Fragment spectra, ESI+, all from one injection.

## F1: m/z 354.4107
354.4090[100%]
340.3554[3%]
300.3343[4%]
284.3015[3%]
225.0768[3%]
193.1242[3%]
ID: Tentative composition C24H52N+. A better scan would help confirm this. Eluted at 12.0 min.

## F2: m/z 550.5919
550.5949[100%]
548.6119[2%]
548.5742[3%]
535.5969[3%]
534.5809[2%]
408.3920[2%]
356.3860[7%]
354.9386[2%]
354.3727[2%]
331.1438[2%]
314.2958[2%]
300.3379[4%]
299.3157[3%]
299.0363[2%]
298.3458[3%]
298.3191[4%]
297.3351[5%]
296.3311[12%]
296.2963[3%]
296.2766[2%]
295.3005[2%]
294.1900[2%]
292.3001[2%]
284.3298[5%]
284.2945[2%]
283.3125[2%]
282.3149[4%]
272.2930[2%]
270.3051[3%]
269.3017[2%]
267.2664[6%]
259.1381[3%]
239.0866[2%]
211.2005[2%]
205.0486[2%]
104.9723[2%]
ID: Tentative composition C37H76NO+. Eluted at 12.1 min.

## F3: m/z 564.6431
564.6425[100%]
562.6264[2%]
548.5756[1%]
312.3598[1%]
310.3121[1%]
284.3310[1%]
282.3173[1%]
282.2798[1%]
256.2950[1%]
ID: Composition C39H82N+; not identified further. A better scan would help confirm this. Eluted at 12.1 min.

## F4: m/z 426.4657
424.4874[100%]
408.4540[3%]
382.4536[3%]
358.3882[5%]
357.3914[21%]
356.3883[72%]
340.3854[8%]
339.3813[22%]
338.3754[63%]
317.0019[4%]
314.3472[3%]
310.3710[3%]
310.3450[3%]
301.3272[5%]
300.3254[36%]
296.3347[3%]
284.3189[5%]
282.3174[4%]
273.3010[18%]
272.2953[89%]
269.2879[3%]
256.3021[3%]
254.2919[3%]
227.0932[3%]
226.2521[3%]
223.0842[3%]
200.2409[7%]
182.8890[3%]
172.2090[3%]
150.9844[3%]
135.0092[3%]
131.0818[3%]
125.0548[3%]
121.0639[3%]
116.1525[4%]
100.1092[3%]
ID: Tentative composition C28H60NO+. A better scan would help confirm this. Eluted at 12.2 min.

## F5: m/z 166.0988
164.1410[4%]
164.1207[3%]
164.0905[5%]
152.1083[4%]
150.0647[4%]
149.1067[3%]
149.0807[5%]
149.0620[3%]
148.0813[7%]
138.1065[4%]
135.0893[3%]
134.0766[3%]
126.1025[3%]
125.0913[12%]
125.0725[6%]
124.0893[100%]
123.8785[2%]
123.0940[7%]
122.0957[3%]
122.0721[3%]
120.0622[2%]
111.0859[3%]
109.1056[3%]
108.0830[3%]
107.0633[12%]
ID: Neutral losses: C2H2O to 124.0893. Low-mass fragments fit 125.0725 C6H9N2O+. No confident formula. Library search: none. Eluted at 12.2 min.

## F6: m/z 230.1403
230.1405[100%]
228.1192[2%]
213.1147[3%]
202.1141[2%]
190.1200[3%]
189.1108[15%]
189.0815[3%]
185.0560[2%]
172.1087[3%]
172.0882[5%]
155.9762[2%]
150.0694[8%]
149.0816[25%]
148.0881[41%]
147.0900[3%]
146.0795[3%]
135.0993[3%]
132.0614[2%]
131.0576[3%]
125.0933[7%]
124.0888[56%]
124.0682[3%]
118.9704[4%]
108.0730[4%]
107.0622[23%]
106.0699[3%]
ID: Tentative composition C12H16N5+. This spectrum alone may not be enough to confirm it. Eluted at 12.3 min.

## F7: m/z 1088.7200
1012.5090[5%]
668.6522[12%]
667.6475[62%]
666.6434[100%] [C42H84NO4+]
664.3267[5%]
569.3315[5%]
541.7912[5%]
517.2464[6%] [C28H37O9+]
511.2684[6%]
503.1774[5%]
501.3043[5%]
405.2124[5%] [C19H33O9+]
342.1838[6%] [C17H29NO4P+]
313.1791[6%]
300.2894[14%] [C18H38NO2+]
291.1501[6%]
287.0863[6%]
282.2799[11%] [C18H36NO+]
268.1089[5%] [C13H19NO3P+]
261.0943[5%]
261.0508[5%]
243.0239[5%]
242.1474[8%]
234.8784[5%]
226.9451[6%]
222.0764[5%] [C11H12NO4+]
197.1248[5%]
191.1545[7%]
179.1079[5%] [C11H15O2+]
165.1031[5%]
142.0658[5%] [C10H8N+]
136.0795[9%]
127.0918[5%]
122.9333[6%]
120.0810[11%] [C8H10N+]
101.0741[5%]
ID: Ion C54H107NO18P+, likely [M+H]+ of C54H106NO18P; structure open. Class: Sphingolipids. Eluted at 12.4 min.
Chance of each structure for C54H106NO18P [M+H]+: MIPC t18:0/24:0, CCCCCCCCCCCCCCCCCCCCCCC(O)C(=O)NC(COP(=O)(O)OC1C(O)C(O)C(O)C(O)C1OC1OC(CO)C(O)C(O)C1O)C(O)C(O)CCCCCCCCCCCCCC (20%) | MIPC t20:0/22:0, CCCCCCCCCCCCCCCCCCCCC(O)C(=O)NC(COP(=O)(O)OC1C(O)C(O)C(O)C(O)C1OC1OC(CO)C(O)C(O)C1O)C(O)C(O)CCCCCCCCCCCCCCCC (15%) | something else (65%)

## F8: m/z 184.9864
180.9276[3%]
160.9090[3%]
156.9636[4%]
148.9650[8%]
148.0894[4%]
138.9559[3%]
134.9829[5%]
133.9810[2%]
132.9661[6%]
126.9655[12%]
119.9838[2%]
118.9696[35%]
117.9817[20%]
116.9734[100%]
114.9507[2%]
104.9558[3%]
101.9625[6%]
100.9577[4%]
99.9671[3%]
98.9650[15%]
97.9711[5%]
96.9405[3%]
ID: Reads as inorganic or metal-containing ion. Eluted at 12.4 min.

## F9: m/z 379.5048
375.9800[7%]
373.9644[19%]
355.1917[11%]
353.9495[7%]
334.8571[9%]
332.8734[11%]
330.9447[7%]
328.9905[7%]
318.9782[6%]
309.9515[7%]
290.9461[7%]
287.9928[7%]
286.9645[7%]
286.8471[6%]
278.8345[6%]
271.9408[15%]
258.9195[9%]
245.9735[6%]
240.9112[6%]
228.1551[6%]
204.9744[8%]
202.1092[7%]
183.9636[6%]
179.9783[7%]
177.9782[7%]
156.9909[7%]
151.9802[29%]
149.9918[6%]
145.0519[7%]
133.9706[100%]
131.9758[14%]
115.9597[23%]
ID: Reads as inorganic or metal-containing ion. A better scan would help confirm this. Eluted at 12.5 min.

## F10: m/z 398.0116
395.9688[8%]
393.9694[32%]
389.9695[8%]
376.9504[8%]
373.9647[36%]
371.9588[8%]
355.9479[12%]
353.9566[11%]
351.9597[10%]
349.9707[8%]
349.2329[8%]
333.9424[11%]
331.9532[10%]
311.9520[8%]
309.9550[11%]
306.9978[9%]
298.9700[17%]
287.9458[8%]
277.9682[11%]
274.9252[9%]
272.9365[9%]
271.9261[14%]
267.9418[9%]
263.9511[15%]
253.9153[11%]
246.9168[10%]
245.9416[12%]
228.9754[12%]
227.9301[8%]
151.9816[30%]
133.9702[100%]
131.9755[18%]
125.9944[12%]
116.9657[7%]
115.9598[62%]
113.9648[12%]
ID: Reads as inorganic or metal-containing ion. A better scan would help confirm this. Eluted at 12.9 min.

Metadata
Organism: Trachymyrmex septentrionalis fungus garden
Mass spectrometer: maXis
Material: fungus garden
Extract: dichloromethane:methanol 2:1
Method: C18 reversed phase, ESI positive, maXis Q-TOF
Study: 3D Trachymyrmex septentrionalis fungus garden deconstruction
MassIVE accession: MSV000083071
